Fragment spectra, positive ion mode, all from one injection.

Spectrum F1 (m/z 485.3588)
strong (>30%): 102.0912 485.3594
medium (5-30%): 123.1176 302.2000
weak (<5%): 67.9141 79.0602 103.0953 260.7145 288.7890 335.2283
Likely CC1(C)CC(OC(=O)CCC(=O)OC2CC(C)(C)N(CCO)C(C)(C)C2)CC(C)(C)N1CCO (C26H48N2O6, [M+H]+). Confidence 0.70. It comes off at 1.2 min.
Annotated peaks: m/z 485.3594 precursor; m/z 123.1176 C9H15+; m/z 102.0912 C5H12NO+
Possible structures for C26H48N2O6 [M+H]+ (probability): 0.70 CC1(C)CC(OC(=O)CCC(=O)OC2CC(C)(C)N(CCO)C(C)(C)C2)CC(C)(C)N1CCO; 0.04 CCON1C(C)(C)CC(OC(=O)CCC(=O)OC2CC(C)(C)N(OCC)C(C)(C)C2)CC1(C)C; 0.26 not listed

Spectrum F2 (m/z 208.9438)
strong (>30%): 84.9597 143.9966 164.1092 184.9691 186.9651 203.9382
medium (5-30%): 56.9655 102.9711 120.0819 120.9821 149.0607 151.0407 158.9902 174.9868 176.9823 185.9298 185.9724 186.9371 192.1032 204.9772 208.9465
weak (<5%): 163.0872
Reads as inorganic or metal-containing ion. Confidence 0.80. It comes off at 1.2 min.

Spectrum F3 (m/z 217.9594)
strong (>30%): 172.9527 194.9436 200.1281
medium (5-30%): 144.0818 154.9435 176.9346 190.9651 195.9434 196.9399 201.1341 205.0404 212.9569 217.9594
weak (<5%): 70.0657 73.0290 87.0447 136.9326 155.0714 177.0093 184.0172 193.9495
Reads as inorganic or metal-containing ion. Confidence 0.80. It comes off at 1.2 min.

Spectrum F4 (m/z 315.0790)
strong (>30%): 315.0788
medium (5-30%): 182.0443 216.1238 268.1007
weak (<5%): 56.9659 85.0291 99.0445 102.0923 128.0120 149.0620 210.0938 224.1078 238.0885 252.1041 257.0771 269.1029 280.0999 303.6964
Tentative composition C10H16N2NaO8+. It comes off at 1.2 min.

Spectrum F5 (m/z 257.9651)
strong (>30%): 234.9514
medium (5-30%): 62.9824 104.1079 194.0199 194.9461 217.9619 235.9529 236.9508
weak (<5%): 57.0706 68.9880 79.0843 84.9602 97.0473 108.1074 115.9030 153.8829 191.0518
Reads as inorganic or metal-containing ion. Confidence 0.80. It comes off at 1.2 min.

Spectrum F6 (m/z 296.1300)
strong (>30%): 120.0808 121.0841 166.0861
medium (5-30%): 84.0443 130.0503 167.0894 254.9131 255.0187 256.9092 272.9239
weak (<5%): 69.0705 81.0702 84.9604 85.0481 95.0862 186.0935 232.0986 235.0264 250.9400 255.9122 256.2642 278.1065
By mass alone: 130.0503 C5H8NO3+, 120.0808 C8H10N+, 84.0443 C4H6NO+. Commonly read as 120.0808 (phenylalanine immonium), 84.0443 (glutamate or glutamine fragment), though other structures fit. It comes off at 1.2 min.

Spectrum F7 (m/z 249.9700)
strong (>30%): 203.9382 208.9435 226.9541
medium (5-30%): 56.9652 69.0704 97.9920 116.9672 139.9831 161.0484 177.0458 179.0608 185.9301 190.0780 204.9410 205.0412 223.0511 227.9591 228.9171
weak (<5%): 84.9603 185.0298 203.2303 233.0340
Reads as inorganic or metal-containing ion. Confidence 0.80. It comes off at 1.2 min.

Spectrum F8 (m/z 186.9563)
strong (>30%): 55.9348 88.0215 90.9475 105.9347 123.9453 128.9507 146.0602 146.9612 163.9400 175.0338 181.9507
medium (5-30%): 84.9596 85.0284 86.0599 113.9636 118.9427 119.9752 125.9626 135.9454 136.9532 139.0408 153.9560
Reads as inorganic or metal-containing ion. Confidence 0.80. It comes off at 1.3 min.

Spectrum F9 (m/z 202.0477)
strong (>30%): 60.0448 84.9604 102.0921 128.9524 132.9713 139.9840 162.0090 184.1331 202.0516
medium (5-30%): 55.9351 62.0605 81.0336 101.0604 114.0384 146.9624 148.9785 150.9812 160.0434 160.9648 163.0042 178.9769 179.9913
The ion is C9H9NNaO3+. This ion alone may not settle the call. Some main peaks are unassigned, so the spectrum may be mixed. It comes off at 1.3 min.

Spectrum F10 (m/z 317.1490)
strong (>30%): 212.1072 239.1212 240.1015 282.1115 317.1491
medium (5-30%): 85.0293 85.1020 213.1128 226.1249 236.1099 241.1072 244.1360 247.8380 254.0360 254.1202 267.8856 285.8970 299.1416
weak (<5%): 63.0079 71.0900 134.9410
Tentative composition C17H21N2O4+. Confidence 0.66. It comes off at 1.4 min.
Annotated peaks: m/z 317.1491 precursor; m/z 282.1115 C17H16NO3+ (H2O + NH3 lost); m/z 240.1015 C15H14NO2+ (C2H7NO2 lost); m/z 212.1072 C14H14NO+ (C3H7NO3 lost); m/z 85.1020 C6H13+; m/z 85.0293 C4H5O2+; m/z 63.0079 CH3O3+

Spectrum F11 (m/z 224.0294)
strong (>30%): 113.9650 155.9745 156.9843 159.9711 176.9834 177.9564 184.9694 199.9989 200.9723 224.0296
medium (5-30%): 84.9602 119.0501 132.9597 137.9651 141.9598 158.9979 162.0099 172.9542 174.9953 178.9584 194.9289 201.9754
Reads as inorganic or metal-containing ion. Confidence 0.80. It comes off at 1.4 min.

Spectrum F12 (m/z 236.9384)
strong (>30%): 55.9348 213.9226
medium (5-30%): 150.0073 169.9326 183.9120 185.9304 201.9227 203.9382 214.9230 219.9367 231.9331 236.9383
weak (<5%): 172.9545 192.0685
Reads as inorganic or metal-containing ion. Confidence 0.80. It comes off at 1.4 min.

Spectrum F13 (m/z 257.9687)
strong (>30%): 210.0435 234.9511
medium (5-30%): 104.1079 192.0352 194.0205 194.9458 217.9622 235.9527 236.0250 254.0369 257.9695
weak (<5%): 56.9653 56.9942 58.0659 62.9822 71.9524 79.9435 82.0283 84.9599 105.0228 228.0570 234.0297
Reads as inorganic or metal-containing ion. Confidence 0.80. It comes off at 1.4 min.

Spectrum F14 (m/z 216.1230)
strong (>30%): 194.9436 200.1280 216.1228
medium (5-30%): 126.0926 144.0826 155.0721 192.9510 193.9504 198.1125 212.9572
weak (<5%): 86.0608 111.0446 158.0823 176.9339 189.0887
Tentative composition C10H18NO4+. This scan alone may not settle the call. Some main peaks are unassigned, so the spectrum may be mixed. It comes off at 1.4 min.

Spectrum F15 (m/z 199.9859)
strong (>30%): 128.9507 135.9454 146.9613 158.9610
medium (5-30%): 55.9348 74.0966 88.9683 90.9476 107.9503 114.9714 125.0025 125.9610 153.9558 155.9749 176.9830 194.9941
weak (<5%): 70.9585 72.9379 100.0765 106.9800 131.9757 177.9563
Reads as inorganic or metal-containing ion. Confidence 0.80. It comes off at 1.4 min.

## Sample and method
Sample origin: Homo sapiens
MS platform: Q Exactive
Preparation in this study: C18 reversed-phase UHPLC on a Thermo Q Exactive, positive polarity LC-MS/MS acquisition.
Material: blood plasma
Method: C18 RP-UHPLC, positive mode, Q Exactive
Study: ONR HumanStudy
Tags: Sleep
